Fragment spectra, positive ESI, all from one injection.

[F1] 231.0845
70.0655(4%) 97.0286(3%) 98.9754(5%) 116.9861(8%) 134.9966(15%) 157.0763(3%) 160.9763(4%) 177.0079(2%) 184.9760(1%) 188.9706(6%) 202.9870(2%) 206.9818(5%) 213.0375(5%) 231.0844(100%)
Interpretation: Small ions: 157.0763 C10H9N2+, 97.0286 C5H5O2+, 70.0655 C4H8N+. Often a marker: 70.0655 (proline immonium); isomers are possible. Elutes at 3.7 min.

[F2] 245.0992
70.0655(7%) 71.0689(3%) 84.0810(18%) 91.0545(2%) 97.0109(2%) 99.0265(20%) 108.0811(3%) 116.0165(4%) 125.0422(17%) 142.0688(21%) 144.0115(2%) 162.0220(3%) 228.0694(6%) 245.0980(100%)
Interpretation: Small ions: 91.0545 C7H7+, 84.0810 C5H10N+. Often a marker: 84.0810 (lysine or pipecolate immonium); isomers are possible. Elutes at 3.7 min.

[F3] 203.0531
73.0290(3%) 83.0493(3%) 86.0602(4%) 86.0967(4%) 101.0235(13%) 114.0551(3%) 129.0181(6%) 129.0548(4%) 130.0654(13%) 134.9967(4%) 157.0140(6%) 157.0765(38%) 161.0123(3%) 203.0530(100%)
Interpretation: Best ion formula, uncertain: C6H12NaO6+. A better scan would help confirm this. Elutes at 3.7 min.

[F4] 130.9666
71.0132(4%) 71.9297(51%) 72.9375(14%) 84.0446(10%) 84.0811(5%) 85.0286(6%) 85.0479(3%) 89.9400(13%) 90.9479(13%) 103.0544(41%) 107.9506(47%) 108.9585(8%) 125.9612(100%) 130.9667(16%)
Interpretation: Reads as inorganic or metal-containing ion. Elutes at 3.8 min.

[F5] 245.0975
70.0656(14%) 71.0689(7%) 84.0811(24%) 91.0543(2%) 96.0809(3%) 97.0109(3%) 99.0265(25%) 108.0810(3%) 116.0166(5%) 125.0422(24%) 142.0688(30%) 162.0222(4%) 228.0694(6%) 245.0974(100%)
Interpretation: Small ions: 108.0810 C7H10N+, 96.0809 C6H10N+, 91.0543 C7H7+, 84.0811 C5H10N+, 70.0656 C4H8N+. Often a marker: 84.0811 (lysine or pipecolate immonium), 70.0656 (proline immonium); isomers are possible. Elutes at 3.8 min.

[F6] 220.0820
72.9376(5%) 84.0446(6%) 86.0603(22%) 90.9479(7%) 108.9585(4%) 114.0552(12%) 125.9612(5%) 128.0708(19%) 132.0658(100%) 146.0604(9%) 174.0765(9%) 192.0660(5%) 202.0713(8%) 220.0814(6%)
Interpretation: [M+H]+ of C8H13NO6, probably 2-(1-carboxyethylamino)pentanedioic acid, CC(NC(CCC(=O)O)C(=O)O)C(=O)O. Class: Carboxylic acids and derivatives. Elutes at 3.8 min.
Peak formulas, by exact mass: 220.0814 precursor; 202.0713 C8H12NO5+; 174.0765 C7H12NO4+; 132.0658 C5H10NO3+; 128.0708 C6H10NO2+; 114.0552 C5H8NO2+; 86.0603 C4H8NO+; 84.0446 C4H6NO+
Ranked candidates for C8H13NO6 [M+H]+: 2-(1-carboxyethylamino)pentanedioic acid, CC(NC(CCC(=O)O)C(=O)O)C(=O)O 0.73; 2-(1-carboxypropan-2-ylamino)butanedioic acid, CC(CC(=O)O)NC(CC(=O)O)C(=O)O 0.04; something else 0.23

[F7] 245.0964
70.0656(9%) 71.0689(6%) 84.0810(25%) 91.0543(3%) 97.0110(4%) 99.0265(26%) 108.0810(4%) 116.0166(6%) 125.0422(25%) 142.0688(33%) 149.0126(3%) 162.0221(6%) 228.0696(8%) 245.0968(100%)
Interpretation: Best ion formula, uncertain: C10H17N2O3S+. A better scan would help confirm this. Elutes at 3.8 min.
Peak formulas, by exact mass: 245.0968 precursor; 228.0696 C10H14NO3S+; 162.0221 C5H8NO3S+; 142.0688 C7H12NS+; 125.0422 C7H9S+; 116.0166 C4H6NOS+; 108.0810 C7H10N+; 99.0265 C5H7S+; 97.0110 C5H5S+; 91.0543 C7H7+; 84.0810 C5H10N+; 70.0656 C4H8N+
Ranked candidates for C10H16N2O3S [M+H]+: Cyclo(L-Pro-OMet), C[S+]([O-])CCC1NC(=O)C2CCCN2C1=O 0.40; something else 0.60

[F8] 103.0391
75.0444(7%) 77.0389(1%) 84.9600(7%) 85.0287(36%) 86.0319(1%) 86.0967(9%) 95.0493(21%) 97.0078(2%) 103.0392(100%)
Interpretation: Precursor loses H2O to 85.0287, CO to 75.0444. Small ions: 85.0287 C4H5O2+, 75.0444 C3H7O2+. Elutes at 3.8 min.

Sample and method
Species named by the depositors: Solanum lycopersicum
Instrument: Q Exactive
Extract: methanol-water (1:1)
Method: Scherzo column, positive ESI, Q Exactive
Title: Tomato Endophyte Positive Mode
Repository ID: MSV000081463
